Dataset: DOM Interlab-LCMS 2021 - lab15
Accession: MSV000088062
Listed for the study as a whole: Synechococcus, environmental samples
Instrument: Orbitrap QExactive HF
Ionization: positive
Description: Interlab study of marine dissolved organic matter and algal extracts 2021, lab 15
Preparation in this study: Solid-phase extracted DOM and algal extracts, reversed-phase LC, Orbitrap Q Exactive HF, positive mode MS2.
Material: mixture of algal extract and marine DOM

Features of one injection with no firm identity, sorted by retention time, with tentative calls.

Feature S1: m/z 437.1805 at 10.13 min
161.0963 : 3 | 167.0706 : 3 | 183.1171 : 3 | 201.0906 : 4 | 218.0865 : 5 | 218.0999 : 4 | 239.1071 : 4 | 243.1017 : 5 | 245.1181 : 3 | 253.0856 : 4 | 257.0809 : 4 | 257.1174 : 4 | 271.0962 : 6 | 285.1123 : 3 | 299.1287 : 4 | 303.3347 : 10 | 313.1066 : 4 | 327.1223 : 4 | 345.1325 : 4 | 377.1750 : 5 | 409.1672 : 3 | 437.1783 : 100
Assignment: Precursor loses C6H12O6 to 257.1174.

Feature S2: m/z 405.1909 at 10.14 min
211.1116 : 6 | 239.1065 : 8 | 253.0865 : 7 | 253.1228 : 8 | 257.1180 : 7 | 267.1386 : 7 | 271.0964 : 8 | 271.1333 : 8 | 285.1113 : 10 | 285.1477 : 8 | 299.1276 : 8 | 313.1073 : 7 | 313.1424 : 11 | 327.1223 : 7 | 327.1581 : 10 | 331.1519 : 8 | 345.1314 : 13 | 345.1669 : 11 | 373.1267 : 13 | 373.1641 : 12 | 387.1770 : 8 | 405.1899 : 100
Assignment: Likely formula C22H28O7 ([M+H]+, ion C22H29O7+). A better scan would help confirm this. Estimated probability 0.77.

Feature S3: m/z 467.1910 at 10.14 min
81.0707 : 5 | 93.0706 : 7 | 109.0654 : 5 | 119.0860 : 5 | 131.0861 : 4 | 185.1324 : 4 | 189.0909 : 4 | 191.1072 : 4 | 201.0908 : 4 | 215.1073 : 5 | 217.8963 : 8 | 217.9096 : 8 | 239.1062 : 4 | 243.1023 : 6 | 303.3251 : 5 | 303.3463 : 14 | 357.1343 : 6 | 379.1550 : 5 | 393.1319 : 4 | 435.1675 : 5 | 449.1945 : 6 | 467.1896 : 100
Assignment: Ion formula probably C23H31O10+. Estimated probability 0.57.

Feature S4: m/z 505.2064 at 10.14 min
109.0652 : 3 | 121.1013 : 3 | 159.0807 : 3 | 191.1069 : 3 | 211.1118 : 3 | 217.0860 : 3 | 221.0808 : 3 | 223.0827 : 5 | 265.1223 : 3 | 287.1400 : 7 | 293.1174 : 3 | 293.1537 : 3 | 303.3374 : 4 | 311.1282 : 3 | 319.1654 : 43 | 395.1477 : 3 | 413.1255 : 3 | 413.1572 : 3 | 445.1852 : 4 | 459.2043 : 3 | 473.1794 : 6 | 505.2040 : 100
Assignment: Low-mass fragments fit 121.1013 C9H13+, 109.0652 C7H9O+.

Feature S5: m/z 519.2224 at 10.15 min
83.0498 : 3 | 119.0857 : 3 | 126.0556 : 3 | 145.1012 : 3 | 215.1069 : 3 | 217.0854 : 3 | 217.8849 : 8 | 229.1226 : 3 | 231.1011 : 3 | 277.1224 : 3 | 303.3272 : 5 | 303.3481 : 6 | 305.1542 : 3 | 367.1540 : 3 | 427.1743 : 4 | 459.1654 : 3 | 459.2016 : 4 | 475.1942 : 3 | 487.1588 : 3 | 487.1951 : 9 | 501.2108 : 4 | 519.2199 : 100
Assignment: Precursor loses C2H4O2 to 459.2016. Low-mass fragments fit 145.1012 C11H13+, 126.0556 C6H8NO2+, 119.0857 C9H11+, 83.0498 C5H7O+.

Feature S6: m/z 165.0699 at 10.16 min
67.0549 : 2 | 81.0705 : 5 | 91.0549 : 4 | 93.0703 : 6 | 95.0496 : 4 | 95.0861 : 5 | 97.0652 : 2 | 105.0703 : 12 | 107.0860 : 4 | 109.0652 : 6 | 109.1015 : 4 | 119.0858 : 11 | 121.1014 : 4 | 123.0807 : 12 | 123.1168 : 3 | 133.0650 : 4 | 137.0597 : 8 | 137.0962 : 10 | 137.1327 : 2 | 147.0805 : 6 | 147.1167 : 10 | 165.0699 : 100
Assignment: Low-mass fragments fit 91.0549 C7H7+.

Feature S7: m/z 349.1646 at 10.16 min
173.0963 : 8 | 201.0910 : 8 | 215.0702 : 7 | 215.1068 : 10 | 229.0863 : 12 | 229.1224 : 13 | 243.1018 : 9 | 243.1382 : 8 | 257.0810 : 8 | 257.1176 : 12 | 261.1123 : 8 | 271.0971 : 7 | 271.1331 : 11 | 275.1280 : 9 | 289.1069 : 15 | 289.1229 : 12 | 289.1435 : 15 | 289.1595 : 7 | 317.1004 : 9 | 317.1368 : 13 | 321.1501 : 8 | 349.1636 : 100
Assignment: Precursor loses C2H4O2 to 289.1435. Likely formula C19H24O6 ([M+H]+, ion C19H25O6+). Estimated probability 0.85.

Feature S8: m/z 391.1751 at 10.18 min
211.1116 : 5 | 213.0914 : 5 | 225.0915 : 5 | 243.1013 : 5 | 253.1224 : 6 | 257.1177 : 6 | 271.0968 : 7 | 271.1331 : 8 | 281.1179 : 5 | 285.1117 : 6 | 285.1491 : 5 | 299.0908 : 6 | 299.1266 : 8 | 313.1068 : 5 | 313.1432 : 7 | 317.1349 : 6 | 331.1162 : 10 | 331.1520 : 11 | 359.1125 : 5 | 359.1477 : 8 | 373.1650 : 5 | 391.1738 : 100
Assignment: Precursor loses H2O to 373.1650, C6H12O6 to 211.1116. Likely formula C21H26O7 ([M+H]+, ion C21H27O7+). Estimated probability 0.91.

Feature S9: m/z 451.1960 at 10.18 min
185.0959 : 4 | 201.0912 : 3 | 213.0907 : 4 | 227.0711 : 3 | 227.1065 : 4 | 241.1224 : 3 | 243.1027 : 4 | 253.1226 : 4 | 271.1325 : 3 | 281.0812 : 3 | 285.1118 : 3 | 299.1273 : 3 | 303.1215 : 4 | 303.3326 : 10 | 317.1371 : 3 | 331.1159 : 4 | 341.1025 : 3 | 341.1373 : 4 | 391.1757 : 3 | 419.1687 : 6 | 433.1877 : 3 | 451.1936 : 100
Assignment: Precursor loses C2H4O2 to 391.1757, C6H12O6 to 271.1325.

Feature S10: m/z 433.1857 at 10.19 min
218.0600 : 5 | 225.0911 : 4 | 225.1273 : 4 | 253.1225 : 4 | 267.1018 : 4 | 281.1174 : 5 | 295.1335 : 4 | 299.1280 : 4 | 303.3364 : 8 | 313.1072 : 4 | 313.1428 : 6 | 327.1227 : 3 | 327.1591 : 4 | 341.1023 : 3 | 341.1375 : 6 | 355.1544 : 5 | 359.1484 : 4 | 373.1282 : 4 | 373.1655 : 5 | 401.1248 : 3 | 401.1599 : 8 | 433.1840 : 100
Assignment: Precursor loses CH4O to 401.1599, C2H4O2 to 373.1655, C6H12O6 to 253.1225. Likely formula C23H28O8 ([M+H]+, ion C23H29O8+). Estimated probability 0.85.
Chance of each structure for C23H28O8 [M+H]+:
- Salvinorin A, COC(=O)C1CC(OC(C)=O)C(=O)C2C1(C)CCC1C(=O)OC(c3ccoc3)CC12C: 45%
- COCC1OC(=O)C2=COC3C(=O)C4C5CCC(=O)C5(C)CC(OC(C)=O)C4C1(C)C23: 10%
- C=C(C)C1CCC2=CC(CC(C)(O)C(OC(C)=O)c3cc(C(=O)OC)c(o3)C1)OC2=O: 3%
- not listed: 42%

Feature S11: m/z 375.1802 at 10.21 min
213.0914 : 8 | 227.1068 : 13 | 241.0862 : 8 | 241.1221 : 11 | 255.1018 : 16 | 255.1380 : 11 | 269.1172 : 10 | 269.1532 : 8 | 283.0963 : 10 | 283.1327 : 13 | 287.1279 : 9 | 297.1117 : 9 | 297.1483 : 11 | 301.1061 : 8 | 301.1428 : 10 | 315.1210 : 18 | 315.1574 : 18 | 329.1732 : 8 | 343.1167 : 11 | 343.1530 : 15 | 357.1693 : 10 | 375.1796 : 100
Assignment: Precursor loses H2O to 357.1693. Likely formula C21H26O6 ([M+H]+, ion C21H27O6+). Estimated probability 0.73.

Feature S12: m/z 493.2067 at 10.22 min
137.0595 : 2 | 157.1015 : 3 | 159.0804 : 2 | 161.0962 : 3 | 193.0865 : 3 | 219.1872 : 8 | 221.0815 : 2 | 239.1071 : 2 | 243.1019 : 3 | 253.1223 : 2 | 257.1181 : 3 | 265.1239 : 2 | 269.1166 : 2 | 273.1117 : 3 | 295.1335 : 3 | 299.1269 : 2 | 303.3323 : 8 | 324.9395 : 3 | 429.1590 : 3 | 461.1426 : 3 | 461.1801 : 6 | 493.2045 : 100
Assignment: Precursor loses CH4O to 461.1801. Low-mass fragments fit 157.1015 C12H13+.

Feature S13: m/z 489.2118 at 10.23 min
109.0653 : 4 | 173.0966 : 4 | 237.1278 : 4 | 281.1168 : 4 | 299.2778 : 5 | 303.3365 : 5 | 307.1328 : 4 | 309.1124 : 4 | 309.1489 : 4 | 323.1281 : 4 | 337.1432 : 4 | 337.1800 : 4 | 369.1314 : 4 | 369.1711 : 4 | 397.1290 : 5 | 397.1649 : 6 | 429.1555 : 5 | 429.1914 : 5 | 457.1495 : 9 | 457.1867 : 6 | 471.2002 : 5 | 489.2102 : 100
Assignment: Precursor loses CH4O to 457.1867, C2H4O2 to 429.1914, C6H12O6 to 309.1489. Ion formula probably C26H33O9+. Estimated probability 0.81.

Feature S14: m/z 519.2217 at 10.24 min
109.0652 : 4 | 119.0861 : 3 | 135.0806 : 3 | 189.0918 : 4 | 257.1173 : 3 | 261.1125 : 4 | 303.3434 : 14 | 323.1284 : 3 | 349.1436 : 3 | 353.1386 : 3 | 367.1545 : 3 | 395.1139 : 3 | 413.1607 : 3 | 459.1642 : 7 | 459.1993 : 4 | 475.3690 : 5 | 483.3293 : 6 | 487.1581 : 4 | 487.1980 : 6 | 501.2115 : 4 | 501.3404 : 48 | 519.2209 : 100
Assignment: Ion formula probably C27H35O10+. A better scan would help confirm this.

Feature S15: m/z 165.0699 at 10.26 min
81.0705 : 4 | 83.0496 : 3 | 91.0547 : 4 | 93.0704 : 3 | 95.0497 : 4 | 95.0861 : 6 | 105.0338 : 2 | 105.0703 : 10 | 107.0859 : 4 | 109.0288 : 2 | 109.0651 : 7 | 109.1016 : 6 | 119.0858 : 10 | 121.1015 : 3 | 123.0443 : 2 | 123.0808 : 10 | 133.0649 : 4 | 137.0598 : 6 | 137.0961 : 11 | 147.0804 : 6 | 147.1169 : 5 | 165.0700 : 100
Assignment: Low-mass fragments fit 91.0547 C7H7+.
